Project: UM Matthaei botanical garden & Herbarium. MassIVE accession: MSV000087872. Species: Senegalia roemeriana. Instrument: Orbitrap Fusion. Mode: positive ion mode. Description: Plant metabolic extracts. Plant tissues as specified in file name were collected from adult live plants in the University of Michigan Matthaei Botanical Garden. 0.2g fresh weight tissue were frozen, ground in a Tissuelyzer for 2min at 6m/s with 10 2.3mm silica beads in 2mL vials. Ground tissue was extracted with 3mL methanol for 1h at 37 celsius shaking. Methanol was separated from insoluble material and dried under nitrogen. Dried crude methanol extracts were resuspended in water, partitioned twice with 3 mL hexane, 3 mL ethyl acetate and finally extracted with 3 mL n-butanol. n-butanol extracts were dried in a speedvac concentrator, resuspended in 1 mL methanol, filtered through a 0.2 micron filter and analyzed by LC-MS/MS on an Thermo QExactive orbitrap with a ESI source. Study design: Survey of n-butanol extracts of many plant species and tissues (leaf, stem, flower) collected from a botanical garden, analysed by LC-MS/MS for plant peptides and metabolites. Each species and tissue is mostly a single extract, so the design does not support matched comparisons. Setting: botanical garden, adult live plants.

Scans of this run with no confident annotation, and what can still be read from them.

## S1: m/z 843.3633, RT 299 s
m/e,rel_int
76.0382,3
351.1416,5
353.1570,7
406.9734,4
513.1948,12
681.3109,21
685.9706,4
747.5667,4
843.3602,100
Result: C38H60NaO19+; most likely C38H60O19 as [M+Na]+. No structure assigned. Another ion of the same compound would help confirm this. (p = 0.74)

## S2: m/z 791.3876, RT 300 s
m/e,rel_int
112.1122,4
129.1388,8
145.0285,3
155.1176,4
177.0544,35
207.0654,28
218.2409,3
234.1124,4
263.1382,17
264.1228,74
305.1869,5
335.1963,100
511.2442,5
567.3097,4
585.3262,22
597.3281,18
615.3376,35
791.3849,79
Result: Best ion formula, uncertain: C37H60NO17+. The selected precursor is its M+1 isotope peak. (p = 0.50)

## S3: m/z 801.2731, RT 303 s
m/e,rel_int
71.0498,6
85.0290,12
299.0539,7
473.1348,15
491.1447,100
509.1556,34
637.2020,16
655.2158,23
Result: Neutral losses: C6H10O4 to 655.2158. Low-mass fragments fit 85.0290 C4H5O2+, 71.0498 C4H7O+.

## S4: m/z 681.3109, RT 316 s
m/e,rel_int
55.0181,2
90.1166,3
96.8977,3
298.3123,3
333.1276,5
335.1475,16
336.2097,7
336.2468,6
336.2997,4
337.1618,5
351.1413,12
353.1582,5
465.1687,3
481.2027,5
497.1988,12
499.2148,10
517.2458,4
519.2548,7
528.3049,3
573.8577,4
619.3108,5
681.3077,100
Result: Best ion formula, uncertain: C32H50NaO14+. (p = 0.55)

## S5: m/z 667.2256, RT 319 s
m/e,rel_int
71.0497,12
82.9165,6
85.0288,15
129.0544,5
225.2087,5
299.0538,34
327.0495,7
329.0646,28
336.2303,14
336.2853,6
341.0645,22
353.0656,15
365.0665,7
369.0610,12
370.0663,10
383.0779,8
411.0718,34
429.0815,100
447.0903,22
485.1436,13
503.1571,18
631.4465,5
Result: Low-mass fragments fit 85.0288 C4H5O2+, 71.0497 C4H7O+.

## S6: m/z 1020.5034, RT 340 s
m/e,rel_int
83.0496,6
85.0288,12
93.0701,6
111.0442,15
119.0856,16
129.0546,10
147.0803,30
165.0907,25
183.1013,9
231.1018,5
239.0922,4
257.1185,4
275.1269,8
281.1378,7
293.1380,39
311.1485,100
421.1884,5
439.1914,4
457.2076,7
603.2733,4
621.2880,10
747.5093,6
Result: Low-mass fragments fit 119.0856 C9H11+, 111.0442 C6H7O2+, 93.0701 C7H9+, 85.0288 C4H5O2+, 83.0496 C5H7O+.

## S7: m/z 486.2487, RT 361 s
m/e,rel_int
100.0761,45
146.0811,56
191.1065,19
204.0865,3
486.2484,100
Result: Low-mass fragments fit 146.0811 C6H12NO3+, 100.0761 C5H10NO+.

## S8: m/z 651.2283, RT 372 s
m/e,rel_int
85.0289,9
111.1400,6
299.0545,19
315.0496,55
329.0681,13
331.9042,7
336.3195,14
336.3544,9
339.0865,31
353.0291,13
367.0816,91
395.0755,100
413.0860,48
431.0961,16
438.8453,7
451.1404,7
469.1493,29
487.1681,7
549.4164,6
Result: Best ion formula, uncertain: C31H39O15+. This scan alone may not settle the call. (p = 0.75)

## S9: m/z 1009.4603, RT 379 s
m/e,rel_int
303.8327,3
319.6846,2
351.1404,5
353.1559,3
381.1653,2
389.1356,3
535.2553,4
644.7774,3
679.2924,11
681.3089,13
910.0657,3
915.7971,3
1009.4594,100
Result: Main product ions: 679.2924 C32H48NaO14+, 351.1404 C16H24NaO7+. Best ion formula, uncertain: C48H74NaO21+. (p = 0.74)

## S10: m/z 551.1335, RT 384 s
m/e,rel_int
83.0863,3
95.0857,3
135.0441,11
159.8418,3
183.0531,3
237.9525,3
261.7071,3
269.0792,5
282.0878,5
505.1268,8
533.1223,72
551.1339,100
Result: Ranked ion formulas (unconfirmed): C24H27N2O11S+ (88% of fragment height). Top candidate: [M+H]+ of C24H26N2O11S. Assuming C24H27N2O11S+: assigned ions: 533.1223 C24H25N2O10S+, 135.0441 C8H7O2+. Neutral losses: H2O to 533.1223, CH2O2 to 505.1268.

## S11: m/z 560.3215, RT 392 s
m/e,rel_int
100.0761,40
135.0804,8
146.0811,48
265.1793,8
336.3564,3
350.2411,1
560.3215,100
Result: Ranked ion formulas (unconfirmed): C31H46NO8+ (75% of fragment height). Low-mass fragments fit 146.0811 C6H12NO3+, 100.0761 C5H10NO+.

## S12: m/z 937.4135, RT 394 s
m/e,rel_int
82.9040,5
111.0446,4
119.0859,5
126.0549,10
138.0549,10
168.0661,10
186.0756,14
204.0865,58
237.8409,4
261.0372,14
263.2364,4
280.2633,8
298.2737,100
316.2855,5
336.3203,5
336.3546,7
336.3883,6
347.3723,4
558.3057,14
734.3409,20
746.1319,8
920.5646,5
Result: Low-mass fragments fit 168.0661 C8H10NO3+, 119.0859 C9H11+.

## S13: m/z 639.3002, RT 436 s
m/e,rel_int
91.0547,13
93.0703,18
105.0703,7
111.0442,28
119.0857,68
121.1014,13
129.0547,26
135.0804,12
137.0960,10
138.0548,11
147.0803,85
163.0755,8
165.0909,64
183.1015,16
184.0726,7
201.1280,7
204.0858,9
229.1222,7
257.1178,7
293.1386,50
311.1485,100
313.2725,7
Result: Ranked ion formulas (unconfirmed): C32H47O13+ (93% of fragment height). Top candidate: [M+H]+ of C32H46O13. Low-mass fragments fit 121.1014 C9H13+, 119.0857 C9H11+, 111.0442 C6H7O2+, 93.0703 C7H9+, 91.0547 C7H7+.

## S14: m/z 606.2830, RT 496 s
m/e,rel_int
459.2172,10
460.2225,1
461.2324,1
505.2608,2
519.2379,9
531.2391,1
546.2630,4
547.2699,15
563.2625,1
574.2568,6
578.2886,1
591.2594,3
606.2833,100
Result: Ranked ion formulas (unconfirmed): C31H45NO9P+ (100% of fragment height). Neutral losses: CH4O to 574.2568, C2H4O2 to 546.2630.
